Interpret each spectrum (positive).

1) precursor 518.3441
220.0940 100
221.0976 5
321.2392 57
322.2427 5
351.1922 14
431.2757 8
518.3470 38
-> Ion formula probably C28H49NNaO6+. RT = 377 s.
Peak assignments: 518.3470: precursor; 431.2757: C24H40NaO5+ (loss of C4H9NO); 321.2392: C18H34NaO3+; 220.0940: C10H15NNaO3+

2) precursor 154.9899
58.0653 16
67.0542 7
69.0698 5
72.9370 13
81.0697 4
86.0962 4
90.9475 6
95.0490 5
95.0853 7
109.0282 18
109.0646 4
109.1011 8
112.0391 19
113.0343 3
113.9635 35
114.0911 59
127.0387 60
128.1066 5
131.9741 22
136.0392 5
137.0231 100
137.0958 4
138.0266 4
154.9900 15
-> Probably not a sample metabolite as such: iron adduct ion, FeC4H7N2O+. This scan alone may not settle the call. RT = 379 s

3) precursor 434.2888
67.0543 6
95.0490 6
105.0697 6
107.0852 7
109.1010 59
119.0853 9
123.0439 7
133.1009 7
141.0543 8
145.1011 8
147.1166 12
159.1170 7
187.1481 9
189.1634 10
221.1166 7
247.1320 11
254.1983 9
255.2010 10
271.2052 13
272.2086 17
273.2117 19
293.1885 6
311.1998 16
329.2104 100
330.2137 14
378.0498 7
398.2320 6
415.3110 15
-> C25H40NO5+; most likely C25H36O5 as [M+NH4]+. No structure assigned. RT = 380 s.
Peak assignments: 329.2104: C21H29O3+; 271.2052: C19H27O+; 247.1320: C15H19O3+; 221.1166: C13H17O3+; 189.1634: C14H21+; 187.1481: C14H19+; 159.1170: C12H15+; 147.1166: C11H15+; 145.1011: C11H13+; 141.0543: C7H9O3+; 133.1009: C10H13+; 123.0439: C7H7O2+; 119.0853: C9H11+; 109.1010: C8H13+; 107.0852: C8H11+; 105.0697: C8H9+; 95.0490: C6H7O+; 67.0543: C5H7+

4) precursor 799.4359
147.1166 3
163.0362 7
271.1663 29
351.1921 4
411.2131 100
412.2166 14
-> C46H64NaO10+; most likely C23H32O5 as [2M+Na]+. No structure assigned. This ion alone may not settle the call. RT = 381 s.
Peak assignments: 411.2131: C23H32NaO5+; 271.1663: C16H24NaO2+; 163.0362: C7H8NaO3+

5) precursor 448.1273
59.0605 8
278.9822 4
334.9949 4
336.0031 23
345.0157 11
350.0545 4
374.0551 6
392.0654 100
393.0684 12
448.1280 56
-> Likely metal adduct ion. RT = 381 s

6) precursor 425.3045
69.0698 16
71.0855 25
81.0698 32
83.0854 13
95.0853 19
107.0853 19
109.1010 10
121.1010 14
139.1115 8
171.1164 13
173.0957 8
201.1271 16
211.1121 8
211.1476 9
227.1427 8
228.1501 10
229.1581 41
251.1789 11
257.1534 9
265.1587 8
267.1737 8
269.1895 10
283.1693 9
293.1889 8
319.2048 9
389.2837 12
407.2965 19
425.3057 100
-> Ion formula probably C28H41O3+. This scan alone may not settle the call. RT = 381 s.
Peak assignments: 425.3057: precursor; 389.2837: C28H37O+ (loss of 2 H2O); 293.1889: C21H25O+; 283.1693: C19H23O2+; 269.1895: C19H25O+; 267.1737: C19H23O+; 265.1587: C19H21O+; 257.1534: C17H21O2+; 251.1789: C19H23+; 229.1581: C16H21O+; 228.1501: C16H20O+•; 227.1427: C16H19O+; 211.1476: C16H19+; 211.1121: C15H15O+; 201.1271: C14H17O+; 173.0957: C12H13O+; 171.1164: C13H15+; 139.1115: C9H15O+; 109.1010: C8H13+; 107.0853: C8H11+; 95.0853: C7H11+; 83.0854: C6H11+; 81.0698: C6H9+; 71.0855: C5H11+; 69.0698: C5H9+

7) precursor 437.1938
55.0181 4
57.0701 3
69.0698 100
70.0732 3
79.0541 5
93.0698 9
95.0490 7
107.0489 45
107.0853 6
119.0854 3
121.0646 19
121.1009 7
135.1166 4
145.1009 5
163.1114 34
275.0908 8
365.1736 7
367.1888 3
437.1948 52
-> Ion formula probably C26H29O6+. RT = 381 s.
Peak assignments: 437.1948: precursor; 365.1736: C23H25O4+ (loss of C3H4O2); 275.0908: C15H15O5+; 163.1114: C11H15O+; 145.1009: C11H13+; 135.1166: C10H15+; 121.0646: C8H9O+; 107.0853: C8H11+; 107.0489: C7H7O+; 95.0490: C6H7O+; 93.0698: C7H9+; 79.0541: C6H7+; 69.0698: C5H9+

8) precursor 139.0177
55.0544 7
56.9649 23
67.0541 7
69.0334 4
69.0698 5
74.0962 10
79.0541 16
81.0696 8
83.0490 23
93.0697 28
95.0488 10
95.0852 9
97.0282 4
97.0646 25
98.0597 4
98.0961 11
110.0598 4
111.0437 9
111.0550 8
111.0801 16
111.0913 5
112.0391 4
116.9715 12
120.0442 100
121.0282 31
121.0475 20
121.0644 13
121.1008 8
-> Probably not a sample metabolite as such: calcium adduct ion, CaC4H7N2O+. This scan alone may not settle the call. RT = 382 s

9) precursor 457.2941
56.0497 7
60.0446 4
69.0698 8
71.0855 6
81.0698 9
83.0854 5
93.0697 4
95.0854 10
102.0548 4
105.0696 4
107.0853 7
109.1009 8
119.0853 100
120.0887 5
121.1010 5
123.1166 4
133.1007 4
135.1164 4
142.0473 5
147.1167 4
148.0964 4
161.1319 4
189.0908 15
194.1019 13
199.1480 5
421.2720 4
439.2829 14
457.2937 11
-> Ion formula C28H41O5+; adduct and structure open. This scan alone may not settle the call. RT = 382 s.
Peak assignments: 457.2937: precursor; 439.2829: C28H39O4+ (loss of H2O); 199.1480: C15H19+; 189.0908: C12H13O2+; 123.1166: C9H15+; 119.0853: C9H11+; 109.1009: C8H13+; 107.0853: C8H11+; 95.0854: C7H11+; 93.0697: C7H9+; 83.0854: C6H11+; 81.0698: C6H9+; 71.0855: C5H11+; 69.0698: C5H9+

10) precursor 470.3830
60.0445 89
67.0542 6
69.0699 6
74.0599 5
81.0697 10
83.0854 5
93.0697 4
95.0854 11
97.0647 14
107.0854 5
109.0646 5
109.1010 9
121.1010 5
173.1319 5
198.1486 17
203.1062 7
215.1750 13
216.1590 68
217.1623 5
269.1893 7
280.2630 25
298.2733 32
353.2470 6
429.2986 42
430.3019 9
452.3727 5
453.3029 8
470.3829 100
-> Tentatively the lipid Cer 27:2;O4 (C27H51NO5, [M+H]+). This scan alone may not settle the call. RT = 382 s.
Peak assignments: 470.3829: precursor; 452.3727: C27H50NO4+ (loss of H2O); 298.2733: C18H36NO2+; 280.2630: C18H34NO+; 216.1590: C11H22NO3+; 203.1062: C13H15O2+; 198.1486: C11H20NO2+; 173.1319: C13H17+; 109.1010: C8H13+; 109.0646: C7H9O+; 107.0854: C8H11+; 97.0647: C6H9O+; 95.0854: C7H11+; 93.0697: C7H9+; 83.0854: C6H11+; 81.0697: C6H9+; 74.0599: C3H8NO+; 69.0699: C5H9+; 67.0542: C5H7+; 60.0445: C2H6NO+

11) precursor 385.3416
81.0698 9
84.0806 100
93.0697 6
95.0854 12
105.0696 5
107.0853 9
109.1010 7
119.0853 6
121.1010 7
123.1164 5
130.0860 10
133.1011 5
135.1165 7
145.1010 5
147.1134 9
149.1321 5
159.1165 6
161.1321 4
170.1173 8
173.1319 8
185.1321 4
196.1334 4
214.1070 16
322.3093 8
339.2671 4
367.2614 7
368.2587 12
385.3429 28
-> Likely Ornithine-C17:0, CCCCCCCCCCCCCCCCC(=O)NC(CCCN)C(=O)O or a close isomer (C22H44N2O3, [M+H]+). Likely class: Carboxylic acids and derivatives. RT = 383 s.
Peak assignments: 385.3429: precursor; 322.3093: C21H40NO+ (loss of CH5NO2); 196.1334: C11H18NO2+; 173.1319: C13H17+; 170.1173: C9H16NO2+; 159.1165: C12H15+; 149.1321: C11H17+; 147.1134: C6H15N2O2+; 145.1010: C11H13+; 135.1165: C10H15+; 133.1011: C10H13+; 130.0860: C6H12NO2+; 123.1164: C9H15+; 119.0853: C9H11+; 109.1010: C8H13+; 107.0853: C8H11+; 105.0696: C8H9+; 95.0854: C7H11+; 93.0697: C7H9+; 84.0806: C5H10N+; 81.0698: C6H9+

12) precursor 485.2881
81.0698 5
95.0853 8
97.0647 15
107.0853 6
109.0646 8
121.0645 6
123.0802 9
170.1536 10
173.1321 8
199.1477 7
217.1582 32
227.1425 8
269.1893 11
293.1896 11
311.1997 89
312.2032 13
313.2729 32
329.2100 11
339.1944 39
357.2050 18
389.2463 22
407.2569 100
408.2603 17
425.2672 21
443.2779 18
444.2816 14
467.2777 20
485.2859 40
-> Ion formula probably C29H41O6+. RT = 383 s.
Peak assignments: 485.2859: precursor; 467.2777: C29H39O5+ (loss of H2O); 443.2779: C27H39O5+ (loss of C2H2O); 425.2672: C27H37O4+ (loss of C2H4O2); 407.2569: C27H35O3+ (loss of C2H6O3); 389.2463: C27H33O2+ (loss of C2H8O4); 357.2050: C22H29O4+; 339.1944: C22H27O3+; 329.2100: C21H29O3+; 311.1997: C21H27O2+; 293.1896: C21H25O+; 269.1893: C19H25O+; 227.1425: C16H19O+; 217.1582: C15H21O+; 199.1477: C15H19+; 173.1321: C13H17+; 123.0802: C8H11O+; 121.0645: C8H9O+; 109.0646: C7H9O+; 107.0853: C8H11+; 97.0647: C6H9O+; 95.0853: C7H11+; 81.0698: C6H9+

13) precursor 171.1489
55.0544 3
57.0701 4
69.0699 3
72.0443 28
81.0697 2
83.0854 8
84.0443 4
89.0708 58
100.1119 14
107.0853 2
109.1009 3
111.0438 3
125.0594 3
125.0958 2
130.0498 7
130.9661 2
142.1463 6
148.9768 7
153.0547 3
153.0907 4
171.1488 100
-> [M+H]+ of C9H18N2O; best candidate, uncertain: 3-Cyclohexyl-1,1-dimethylurea, CN(C)C(=O)NC1CCCCC1. RT = 383 s.
Candidates for C9H18N2O [M+H]+, with the chance of each: 60% 3-Cyclohexyl-1,1-dimethylurea, CN(C)C(=O)NC1CCCCC1; 40% other
Peak assignments: 171.1488: precursor; 109.1009: C8H13+ (loss of CH6N2O); 100.1119: C6H14N+ (loss of C3H5NO); 89.0708: C3H9N2O+ (loss of C6H10); 84.0443: C4H6NO+ (loss of C5H13N); 83.0854: C6H11+ (loss of C3H8N2O); 72.0443: C3H6NO+ (loss of C6H13N); 69.0699: C5H9+; 57.0701: C4H9+; 55.0544: C4H7+

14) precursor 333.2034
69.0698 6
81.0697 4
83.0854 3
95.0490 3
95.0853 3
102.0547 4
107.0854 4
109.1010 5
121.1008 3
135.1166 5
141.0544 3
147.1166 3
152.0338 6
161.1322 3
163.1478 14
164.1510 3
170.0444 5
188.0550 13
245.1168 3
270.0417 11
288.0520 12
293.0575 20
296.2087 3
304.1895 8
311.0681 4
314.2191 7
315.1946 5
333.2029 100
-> Ion formula probably C18H30NaO4+. This scan alone may not settle the call. RT = 384 s

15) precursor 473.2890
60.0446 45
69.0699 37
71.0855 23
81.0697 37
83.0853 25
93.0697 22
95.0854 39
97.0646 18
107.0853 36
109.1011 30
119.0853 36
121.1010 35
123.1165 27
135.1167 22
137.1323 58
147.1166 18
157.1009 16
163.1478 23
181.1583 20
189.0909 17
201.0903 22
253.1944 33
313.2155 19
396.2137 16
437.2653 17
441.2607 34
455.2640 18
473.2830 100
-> By mass alone: 163.1478 C12H19+, 157.1009 C12H13+, 147.1166 C11H15+, 137.1323 C10H17+, 135.1167 C10H15+, 123.1165 C9H15+, 119.0853 C9H11+, 109.1011 C8H13+, 107.0853 C8H11+, 97.0646 C6H9O+, 95.0854 C7H11+, 93.0697 C7H9+, 83.0853 C6H11+, 81.0697 C6H9+, 71.0855 C5H11+, 69.0699 C5H9+, 60.0446 C2H6NO+. No formula scored well. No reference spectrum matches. RT = 386 s

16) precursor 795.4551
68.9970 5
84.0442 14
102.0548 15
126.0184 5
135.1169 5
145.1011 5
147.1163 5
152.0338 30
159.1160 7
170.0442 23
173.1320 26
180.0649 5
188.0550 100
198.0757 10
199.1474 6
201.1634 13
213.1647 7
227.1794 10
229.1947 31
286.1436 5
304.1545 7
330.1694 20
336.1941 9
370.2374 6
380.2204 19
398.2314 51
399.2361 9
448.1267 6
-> Ion formula probably C48H63N2O8+. RT = 386 s.
Peak assignments: 398.2314: C24H32NO4+; 380.2204: C24H30NO3+; 370.2374: C23H32NO3+; 336.1941: C22H26NO2+; 330.1694: C19H24NO4+; 304.1545: C17H22NO4+; 286.1436: C17H20NO3+; 229.1947: C17H25+; 227.1794: C17H23+; 201.1634: C15H21+; 199.1474: C15H19+; 198.0757: C9H12NO4+; 188.0550: C7H10NO5+; 180.0649: C9H10NO3+; 173.1320: C13H17+; 170.0442: C7H8NO4+; 159.1160: C12H15+; 152.0338: C7H6NO3+; 147.1163: C11H15+; 145.1011: C11H13+; 135.1169: C10H15+; 126.0184: C5H4NO3+; 102.0548: C4H8NO2+; 84.0442: C4H6NO+; 68.9970: C3HO2+

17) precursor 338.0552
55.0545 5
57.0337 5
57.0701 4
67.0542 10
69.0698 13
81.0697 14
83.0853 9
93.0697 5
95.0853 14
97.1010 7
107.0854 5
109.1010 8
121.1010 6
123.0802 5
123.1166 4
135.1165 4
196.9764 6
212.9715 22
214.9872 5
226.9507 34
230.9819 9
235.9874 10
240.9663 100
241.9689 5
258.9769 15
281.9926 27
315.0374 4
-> Likely inorganic or metal-containing ion. RT = 387 s

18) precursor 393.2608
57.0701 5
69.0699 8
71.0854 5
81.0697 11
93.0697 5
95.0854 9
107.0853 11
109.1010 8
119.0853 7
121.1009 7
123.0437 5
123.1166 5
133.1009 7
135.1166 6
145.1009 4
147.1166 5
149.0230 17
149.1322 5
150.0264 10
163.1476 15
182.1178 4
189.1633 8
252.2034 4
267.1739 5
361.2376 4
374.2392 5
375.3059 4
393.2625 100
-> C21H38NaO5+; most likely C21H38O5 as [M+Na]+. No structure assigned. RT = 388 s.
Peak assignments: 393.2625: precursor; 189.1633: C14H21+; 163.1476: C12H19+; 149.1322: C11H17+; 147.1166: C11H15+; 145.1009: C11H13+; 135.1166: C10H15+; 133.1009: C10H13+; 123.1166: C9H15+; 123.0437: C7H7O2+; 119.0853: C9H11+; 109.1010: C8H13+; 107.0853: C8H11+; 95.0854: C7H11+; 93.0697: C7H9+; 81.0697: C6H9+; 71.0854: C5H11+; 69.0699: C5H9+; 57.0701: C4H9+

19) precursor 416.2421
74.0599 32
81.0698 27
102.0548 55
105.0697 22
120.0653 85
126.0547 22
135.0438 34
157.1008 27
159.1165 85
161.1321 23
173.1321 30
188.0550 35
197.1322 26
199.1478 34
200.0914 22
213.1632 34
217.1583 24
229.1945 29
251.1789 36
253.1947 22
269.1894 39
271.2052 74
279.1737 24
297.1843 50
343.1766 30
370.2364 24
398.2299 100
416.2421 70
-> Ion formula C24H34NO5+; adduct and structure open. RT = 389 s.
Peak assignments: 416.2421: precursor; 370.2364: C23H32NO3+ (loss of CH2O2); 343.1766: C20H25NO4+•; 297.1843: C20H25O2+; 279.1737: C20H23O+; 271.2052: C19H27O+; 269.1894: C19H25O+; 253.1947: C19H25+; 251.1789: C19H23+; 229.1945: C17H25+; 217.1583: C15H21O+; 213.1632: C16H21+; 200.0914: C9H14NO4+; 199.1478: C15H19+; 197.1322: C15H17+; 188.0550: C7H10NO5+; 173.1321: C13H17+; 161.1321: C12H17+; 159.1165: C12H15+; 157.1008: C12H13+; 135.0438: C8H7O2+; 126.0547: C6H8NO2+; 120.0653: C4H10NO3+; 105.0697: C8H9+; 102.0548: C4H8NO2+; 81.0698: C6H9+; 74.0599: C3H8NO+

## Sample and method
Species: Alternaria
Mass spectrometer: Q Exactive
Extract: ethyl acetate
Method: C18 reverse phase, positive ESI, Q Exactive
Material: fungal culture extract
Time: 3 weeks
Dataset: Chemical and Genetic Fungal Diversity
